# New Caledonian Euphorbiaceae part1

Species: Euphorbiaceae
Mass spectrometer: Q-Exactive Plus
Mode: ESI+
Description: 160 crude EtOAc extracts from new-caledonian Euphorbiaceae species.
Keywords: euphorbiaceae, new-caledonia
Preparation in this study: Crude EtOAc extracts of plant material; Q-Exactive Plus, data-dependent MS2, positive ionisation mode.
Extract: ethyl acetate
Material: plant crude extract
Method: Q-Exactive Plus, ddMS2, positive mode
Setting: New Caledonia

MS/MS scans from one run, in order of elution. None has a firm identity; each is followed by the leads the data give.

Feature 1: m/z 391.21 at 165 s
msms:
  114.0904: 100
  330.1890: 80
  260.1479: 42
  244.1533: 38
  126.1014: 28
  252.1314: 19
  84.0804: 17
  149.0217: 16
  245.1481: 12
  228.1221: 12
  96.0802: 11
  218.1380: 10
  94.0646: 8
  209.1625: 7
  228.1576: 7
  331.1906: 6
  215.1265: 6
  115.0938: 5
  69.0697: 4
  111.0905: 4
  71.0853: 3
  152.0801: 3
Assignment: Fragments with one fitting formula: 94.0646 C6H8N+, 84.0804 C5H10N+. Often a marker: 84.0804 (lysine or pipecolate immonium); isomers are possible. No formula scored well. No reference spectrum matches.

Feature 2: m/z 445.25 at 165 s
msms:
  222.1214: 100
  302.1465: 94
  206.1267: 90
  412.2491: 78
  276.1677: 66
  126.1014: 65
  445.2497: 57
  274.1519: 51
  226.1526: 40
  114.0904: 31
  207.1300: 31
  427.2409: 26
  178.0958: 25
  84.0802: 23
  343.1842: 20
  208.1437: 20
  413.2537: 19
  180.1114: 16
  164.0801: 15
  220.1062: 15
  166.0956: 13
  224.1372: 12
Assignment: Fragments with one fitting formula: 84.0802 C5H10N+. Often a marker: 84.0802 (lysine or pipecolate immonium); isomers are possible. No formula scored well. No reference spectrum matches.

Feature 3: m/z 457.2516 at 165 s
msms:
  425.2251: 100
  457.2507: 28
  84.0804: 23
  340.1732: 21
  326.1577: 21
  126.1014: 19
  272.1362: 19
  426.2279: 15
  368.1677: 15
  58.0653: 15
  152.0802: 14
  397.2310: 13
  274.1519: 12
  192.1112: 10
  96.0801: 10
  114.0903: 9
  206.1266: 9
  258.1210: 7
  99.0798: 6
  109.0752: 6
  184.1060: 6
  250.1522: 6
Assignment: Fragments with one fitting formula: 84.0804 C5H10N+, 58.0653 C3H8N+. Often a marker: 84.0804 (lysine or pipecolate immonium); isomers are possible. No formula scored well. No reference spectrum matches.

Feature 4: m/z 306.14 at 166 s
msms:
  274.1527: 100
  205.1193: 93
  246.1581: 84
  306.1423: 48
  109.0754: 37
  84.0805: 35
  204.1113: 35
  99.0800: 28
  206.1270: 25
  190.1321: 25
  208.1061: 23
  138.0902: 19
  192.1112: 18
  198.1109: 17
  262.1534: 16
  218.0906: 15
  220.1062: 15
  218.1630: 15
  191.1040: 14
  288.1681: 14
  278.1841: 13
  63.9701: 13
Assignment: Fragments with one fitting formula: 84.0805 C5H10N+. Often a marker: 84.0805 (lysine or pipecolate immonium); isomers are possible. No formula scored well. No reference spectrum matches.

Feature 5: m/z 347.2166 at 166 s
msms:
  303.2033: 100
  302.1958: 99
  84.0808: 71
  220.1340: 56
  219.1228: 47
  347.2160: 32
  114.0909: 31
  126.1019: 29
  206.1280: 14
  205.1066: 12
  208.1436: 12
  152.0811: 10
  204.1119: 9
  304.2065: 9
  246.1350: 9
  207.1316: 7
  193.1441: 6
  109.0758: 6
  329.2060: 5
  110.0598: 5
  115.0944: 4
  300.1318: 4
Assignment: Fragments with one fitting formula: 109.0758 C6H9N2+, 84.0808 C5H10N+. Often a marker: 84.0808 (lysine or pipecolate immonium); isomers are possible. No formula scored well. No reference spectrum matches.

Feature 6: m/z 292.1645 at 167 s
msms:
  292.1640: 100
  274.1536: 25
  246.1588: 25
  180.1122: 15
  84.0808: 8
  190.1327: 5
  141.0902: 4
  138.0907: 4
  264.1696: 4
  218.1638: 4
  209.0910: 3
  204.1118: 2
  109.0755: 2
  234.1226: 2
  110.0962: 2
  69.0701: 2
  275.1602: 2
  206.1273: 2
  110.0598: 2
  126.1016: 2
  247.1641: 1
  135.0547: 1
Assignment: Fragments with one fitting formula: 110.0962 C7H12N+, 109.0755 C6H9N2+, 84.0808 C5H10N+, 69.0701 C5H9+. Often a marker: 84.0808 (lysine or pipecolate immonium); isomers are possible. No formula scored well. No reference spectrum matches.

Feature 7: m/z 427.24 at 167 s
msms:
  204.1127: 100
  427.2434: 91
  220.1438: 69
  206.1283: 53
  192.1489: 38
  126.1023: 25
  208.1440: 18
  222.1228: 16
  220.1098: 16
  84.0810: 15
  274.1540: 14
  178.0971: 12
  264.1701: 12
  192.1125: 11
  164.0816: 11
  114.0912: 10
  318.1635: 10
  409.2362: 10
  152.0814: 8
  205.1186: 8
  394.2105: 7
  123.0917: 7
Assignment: Fragments with one fitting formula: 152.0814 C7H10N3O+, 123.0917 C7H11N2+, 84.0810 C5H10N+. No formula scored well. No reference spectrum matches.

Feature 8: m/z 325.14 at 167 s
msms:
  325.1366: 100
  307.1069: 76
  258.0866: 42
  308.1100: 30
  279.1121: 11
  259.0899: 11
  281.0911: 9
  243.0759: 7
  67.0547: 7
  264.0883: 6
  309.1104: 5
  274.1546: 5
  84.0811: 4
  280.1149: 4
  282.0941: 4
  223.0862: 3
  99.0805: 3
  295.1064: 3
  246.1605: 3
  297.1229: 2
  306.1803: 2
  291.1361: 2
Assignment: Fragments with one fitting formula: 84.0811 C5H10N+, 67.0547 C5H7+. No formula scored well. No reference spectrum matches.
